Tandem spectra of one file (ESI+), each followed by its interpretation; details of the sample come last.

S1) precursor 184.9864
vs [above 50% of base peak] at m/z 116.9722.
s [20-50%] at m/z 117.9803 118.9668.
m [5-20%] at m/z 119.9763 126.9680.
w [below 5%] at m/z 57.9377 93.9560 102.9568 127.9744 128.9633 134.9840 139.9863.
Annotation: Likely inorganic or metal-containing ion. Elutes at 10.9 min.

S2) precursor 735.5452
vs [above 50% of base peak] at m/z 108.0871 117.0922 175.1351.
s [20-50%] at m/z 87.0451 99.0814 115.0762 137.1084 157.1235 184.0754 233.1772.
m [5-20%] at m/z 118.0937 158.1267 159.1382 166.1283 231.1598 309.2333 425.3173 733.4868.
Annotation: Tentative composition C42H76N2O6P+. A better scan would help confirm this. Elutes at 9.5 min.
Assigned peaks: 87.0451 = C4H7O2+; 99.0814 = C6H11O+; 115.0762 = C6H11O2+; 117.0922 = C6H13O2+; 157.1235 = C9H17O2+; 159.1382 = C9H19O2+

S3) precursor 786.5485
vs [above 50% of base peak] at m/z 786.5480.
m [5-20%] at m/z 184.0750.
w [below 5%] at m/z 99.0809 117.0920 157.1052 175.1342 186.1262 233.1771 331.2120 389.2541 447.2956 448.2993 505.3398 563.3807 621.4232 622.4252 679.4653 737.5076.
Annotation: Tentative composition C44H78NNaO7P+. This ion alone may not settle the call. Elutes at 9.7 min.
Assigned peaks: 99.0809 = C6H11O+; 117.0920 = C6H13O2+; 175.1342 = C9H19O3+; 233.1771 = C12H25O4+; 786.5480 = precursor

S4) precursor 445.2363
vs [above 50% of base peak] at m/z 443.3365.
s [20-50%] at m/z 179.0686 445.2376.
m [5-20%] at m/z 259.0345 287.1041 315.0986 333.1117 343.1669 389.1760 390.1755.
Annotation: Tentative composition C20H39NaO7P+. A better scan would help confirm this. Elutes at 9.7 min.

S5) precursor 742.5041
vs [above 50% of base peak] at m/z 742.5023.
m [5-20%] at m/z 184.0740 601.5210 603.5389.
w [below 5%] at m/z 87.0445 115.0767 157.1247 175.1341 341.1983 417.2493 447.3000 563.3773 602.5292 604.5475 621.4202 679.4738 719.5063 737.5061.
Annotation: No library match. Ranked ion formulas (unconfirmed): C40H73NO9P+, score 0.38. Fragments with one fitting formula: 157.1247 C9H17O2+, 87.0445 C4H7O2+. Elutes at 9.6 min.

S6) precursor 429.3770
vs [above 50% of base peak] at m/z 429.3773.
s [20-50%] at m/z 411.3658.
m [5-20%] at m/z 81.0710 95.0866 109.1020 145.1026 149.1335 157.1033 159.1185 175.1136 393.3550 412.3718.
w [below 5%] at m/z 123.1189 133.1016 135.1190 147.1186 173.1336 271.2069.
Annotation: [M+H]+ of C29H48O2; a weak lead is CCC(CCC(C)C1CCC2C3C(=O)C=C4CC(O)CCC4(C)C3CCC12C)C(C)C or something close to it. Likely class: Steroids and steroid derivatives. Elutes at 9.4 min.
Assigned peaks: 81.0710 = C6H9+; 95.0866 = C7H11+; 109.1020 = C8H13+; 123.1189 = C9H15+; 133.1016 = C10H13+; 135.1190 = C10H15+; 145.1026 = C11H13+; 147.1186 = C11H15+; 149.1335 = C11H17+; 157.1033 = C12H13+; 159.1185 = C12H15+; 173.1336 = C13H17+; 175.1136 = C12H15O+; 271.2069 = C19H27O+; 393.3550 = C29H45+ loss of 2 H2O; 411.3658 = C29H47O+ loss of H2O; 429.3773 = precursor
Structure candidates for C29H48O2 [M+H]+, most likely first: 24% CCC(CCC(C)C1CCC2C3C(=O)C=C4CC(O)CCC4(C)C3CCC12C)C(C)C; 10% 6alpha-hydroxystigmast-4-en-3-one, CCC(CCC(C)C1CCC2C3CC(O)C4=CC(=O)CCC4(C)C3CCC12C)C(C)C; 5% CCC(CCC(C)C1CCC2C3C(C=O)=C4CC(O)CCC4(C)C3CCC12C)C(C)C; 61% something else

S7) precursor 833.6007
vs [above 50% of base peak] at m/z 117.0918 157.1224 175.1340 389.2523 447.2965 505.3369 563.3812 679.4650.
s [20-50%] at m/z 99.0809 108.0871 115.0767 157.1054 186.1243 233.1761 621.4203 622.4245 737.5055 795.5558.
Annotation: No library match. Formula: undetermined. Elutes at 10.0 min.

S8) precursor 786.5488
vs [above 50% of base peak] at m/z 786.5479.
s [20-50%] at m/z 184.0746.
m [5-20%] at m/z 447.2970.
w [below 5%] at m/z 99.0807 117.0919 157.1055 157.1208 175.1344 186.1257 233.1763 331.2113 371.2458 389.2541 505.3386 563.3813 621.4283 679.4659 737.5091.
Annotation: Tentative composition C44H78NNaO7P+. This ion alone may not settle the call. Elutes at 9.6 min.
Assigned peaks: 99.0807 = C6H11O+; 117.0919 = C6H13O2+; 175.1344 = C9H19O3+; 186.1257 = C11H17NNa+; 233.1763 = C12H25O4+; 786.5479 = precursor

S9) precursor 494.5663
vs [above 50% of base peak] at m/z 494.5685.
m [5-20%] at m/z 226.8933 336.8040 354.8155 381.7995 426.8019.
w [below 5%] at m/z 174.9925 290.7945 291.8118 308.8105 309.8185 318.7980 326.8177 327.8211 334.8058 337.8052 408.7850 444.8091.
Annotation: Likely inorganic or metal-containing ion. Elutes at 10.4 min.

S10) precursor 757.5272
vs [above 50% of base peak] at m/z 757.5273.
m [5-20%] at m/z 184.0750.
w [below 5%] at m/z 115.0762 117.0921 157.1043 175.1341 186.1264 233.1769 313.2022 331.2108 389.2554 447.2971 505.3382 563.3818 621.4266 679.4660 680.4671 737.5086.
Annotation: Tentative composition C42H75N2NaO6P+. This ion alone may not settle the call. Elutes at 9.5 min.
Assigned peaks: 115.0762 = C6H11O2+; 117.0921 = C6H13O2+; 175.1341 = C9H19O3+; 757.5273 = precursor

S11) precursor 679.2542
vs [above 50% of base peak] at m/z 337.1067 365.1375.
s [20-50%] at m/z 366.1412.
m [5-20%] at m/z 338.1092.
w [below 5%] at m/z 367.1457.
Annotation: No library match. Ranked ion formulas (unconfirmed): C40H39O10+, score 0.15. Elutes at 10.2 min.

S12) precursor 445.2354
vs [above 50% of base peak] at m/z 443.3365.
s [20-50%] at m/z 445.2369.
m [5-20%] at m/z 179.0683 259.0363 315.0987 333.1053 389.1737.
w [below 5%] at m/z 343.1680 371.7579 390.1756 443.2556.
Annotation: Tentative composition C20H39NaO7P+. Elutes at 10.3 min.

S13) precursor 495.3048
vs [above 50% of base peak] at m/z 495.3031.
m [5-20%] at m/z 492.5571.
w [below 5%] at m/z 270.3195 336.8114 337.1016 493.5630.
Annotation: Composition C29H45NaO3P+; not identified further. This ion alone may not settle the call. Elutes at 9.3 min.

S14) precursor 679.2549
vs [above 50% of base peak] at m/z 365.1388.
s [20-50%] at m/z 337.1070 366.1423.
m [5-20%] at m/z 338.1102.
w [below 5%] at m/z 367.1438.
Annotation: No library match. Ranked ion formulas (unconfirmed): C40H39O10+, score 0.20. Elutes at 9.7 min.

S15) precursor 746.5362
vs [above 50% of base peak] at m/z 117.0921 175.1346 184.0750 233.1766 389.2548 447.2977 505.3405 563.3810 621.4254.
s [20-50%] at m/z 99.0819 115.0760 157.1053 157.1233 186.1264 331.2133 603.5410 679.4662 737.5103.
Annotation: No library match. Formula: undetermined. Elutes at 9.4 min.

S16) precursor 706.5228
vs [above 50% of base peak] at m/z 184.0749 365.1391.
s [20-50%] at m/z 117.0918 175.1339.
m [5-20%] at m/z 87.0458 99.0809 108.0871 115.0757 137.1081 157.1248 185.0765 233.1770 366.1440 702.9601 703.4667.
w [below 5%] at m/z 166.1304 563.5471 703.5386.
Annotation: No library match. Formula: undetermined. Fragments with one fitting formula: 157.1248 C9H17O2+, 87.0458 C4H7O2+. Elutes at 9.2 min.

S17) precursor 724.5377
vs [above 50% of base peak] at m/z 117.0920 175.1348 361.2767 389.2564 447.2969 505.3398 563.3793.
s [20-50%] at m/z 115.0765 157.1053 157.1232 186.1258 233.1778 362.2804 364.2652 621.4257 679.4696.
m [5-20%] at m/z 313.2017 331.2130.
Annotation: Tentative composition C41H75NO7P+. A better scan would help confirm this. Elutes at 9.3 min.
Assigned peaks: 115.0765 = C6H11O2+; 117.0920 = C6H13O2+; 157.1232 = C9H17O2+; 175.1348 = C9H19O3+; 361.2767 = C23H37O3+; 621.4257 = C36H62O6P+; 679.4696 = C39H68O7P+ loss of C2H7N

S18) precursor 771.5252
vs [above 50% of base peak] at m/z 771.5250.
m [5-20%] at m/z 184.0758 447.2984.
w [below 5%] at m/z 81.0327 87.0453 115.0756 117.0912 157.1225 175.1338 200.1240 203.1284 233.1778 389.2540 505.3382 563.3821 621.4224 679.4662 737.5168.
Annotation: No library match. Formula: undetermined. Fragments with one fitting formula: 87.0453 C4H7O2+. Elutes at 9.7 min.

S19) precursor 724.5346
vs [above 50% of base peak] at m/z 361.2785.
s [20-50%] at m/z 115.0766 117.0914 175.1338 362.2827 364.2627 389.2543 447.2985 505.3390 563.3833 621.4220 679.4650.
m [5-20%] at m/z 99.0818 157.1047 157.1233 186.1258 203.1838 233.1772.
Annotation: Likely formula C41H74NO7P ([M+H]+, ion C41H75NO7P+). Likely class: Glycerophospholipids. A better scan would help confirm this. Elutes at 9.3 min.
Assigned peaks: 99.0818 = C6H11O+; 115.0766 = C6H11O2+; 117.0914 = C6H13O2+; 157.1233 = C9H17O2+; 175.1338 = C9H19O3+; 233.1772 = C12H25O4+; 679.4650 = C39H68O7P+ loss of C2H7N

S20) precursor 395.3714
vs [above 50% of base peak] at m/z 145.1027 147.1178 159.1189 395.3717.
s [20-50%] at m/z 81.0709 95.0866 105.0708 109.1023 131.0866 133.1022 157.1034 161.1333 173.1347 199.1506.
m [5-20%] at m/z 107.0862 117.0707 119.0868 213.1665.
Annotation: Tentative composition C29H47+. Likely class: Steroids and steroid derivatives. A better scan would help confirm this. Elutes at 9.3 min.
Assigned peaks: 81.0709 = C6H9+; 95.0866 = C7H11+; 105.0708 = C8H9+; 107.0862 = C8H11+; 109.1023 = C8H13+; 117.0707 = C9H9+; 119.0868 = C9H11+; 131.0866 = C10H11+; 133.1022 = C10H13+; 145.1027 = C11H13+; 147.1178 = C11H15+; 157.1034 = C12H13+; 159.1189 = C12H15+; 161.1333 = C12H17+; 173.1347 = C13H17+; 199.1506 = C15H19+; 213.1665 = C16H21+; 395.3717 = precursor
Structure candidates, most likely first: 15% Ikshusterol, CCC(CCC(C)C1CCC2C3C(O)C=C4CC(O)CCC4(C)C3CCC12C)C(C)C as [M+H-2H2O]+; 4% Stigmast-4-ene-3,6-diol, CCC(CCC(C)C1CCC2C3CC(O)C4=CC(O)CCC4(C)C3CCC12C)C(C)C as [M+H-2H2O]+; 3% CCC(CCC(C)C1CCC2C3C=CC4=CC=CCC4(C)C3CCC12C)C(C)C as [M+H]+; 78% something else

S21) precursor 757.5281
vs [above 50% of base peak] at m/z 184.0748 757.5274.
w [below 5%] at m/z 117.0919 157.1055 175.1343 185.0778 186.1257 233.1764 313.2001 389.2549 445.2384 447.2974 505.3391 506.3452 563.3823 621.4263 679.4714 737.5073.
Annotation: Tentative composition C42H75N2NaO6P+. This ion alone may not settle the call. Elutes at 9.4 min.
Assigned peaks: 117.0919 = C6H13O2+; 175.1343 = C9H19O3+; 757.5274 = precursor

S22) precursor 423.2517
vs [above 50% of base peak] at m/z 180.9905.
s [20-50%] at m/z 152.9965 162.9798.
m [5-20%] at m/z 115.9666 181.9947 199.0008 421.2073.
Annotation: Likely formula C20H39O7P ([M+H]+, ion C20H40O7P+). A better scan would help confirm this. Elutes at 10.4 min.
Assigned peaks: 152.9965 = C3H6O5P+; 162.9798 = C4H4O5P+; 180.9905 = C4H6O6P+; 199.0008 = C4H8O7P+
Structure candidates for C20H39O7P [M+H]+, most likely first: 30% dibutyl 2-dibutoxyphosphorylbutanedioate, CCCCOC(=O)CC(C(=O)OCCCC)P(=O)(OCCCC)OCCCC; 11% (1,4-dioctoxy-1,4-dioxobutan-2-yl)phosphonic acid, CCCCCCCCOC(=O)CC(C(=O)OCCCCCCCC)P(=O)(O)O; 59% something else

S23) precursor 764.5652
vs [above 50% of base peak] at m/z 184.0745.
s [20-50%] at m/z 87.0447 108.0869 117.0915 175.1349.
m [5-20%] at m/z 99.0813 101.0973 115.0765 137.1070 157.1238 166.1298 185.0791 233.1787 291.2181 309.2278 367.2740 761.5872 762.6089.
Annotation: A weak lead: PC O-36:6, C44H78NO7P, [M+H]+. A better scan would help confirm this. Elutes at 9.6 min.
Assigned peaks: 87.0447 = C4H7O2+; 99.0813 = C6H11O+; 101.0973 = C6H13O+; 115.0765 = C6H11O2+; 117.0915 = C6H13O2+; 157.1238 = C9H17O2+; 175.1349 = C9H19O3+

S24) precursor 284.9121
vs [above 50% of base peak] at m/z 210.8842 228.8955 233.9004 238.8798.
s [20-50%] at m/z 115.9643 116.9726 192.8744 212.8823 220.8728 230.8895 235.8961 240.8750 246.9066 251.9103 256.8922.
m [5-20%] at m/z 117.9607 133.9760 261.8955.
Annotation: Likely inorganic or metal-containing ion. Elutes at 10.9 min.

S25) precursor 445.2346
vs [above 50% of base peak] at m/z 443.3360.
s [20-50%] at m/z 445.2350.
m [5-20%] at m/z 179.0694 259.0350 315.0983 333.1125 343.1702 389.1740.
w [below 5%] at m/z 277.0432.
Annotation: Tentative composition C20H39NaO7P+. Elutes at 10.8 min.

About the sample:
Sample origin: Homo sapiens
Mass spectrometer: maXis
Preparation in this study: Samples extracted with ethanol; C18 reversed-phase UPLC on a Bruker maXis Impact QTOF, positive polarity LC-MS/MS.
Material: oral cavity swab
Clinical group: healthy late preterm infant
Method: C18 RP-UPLC maXis Impact positive mode
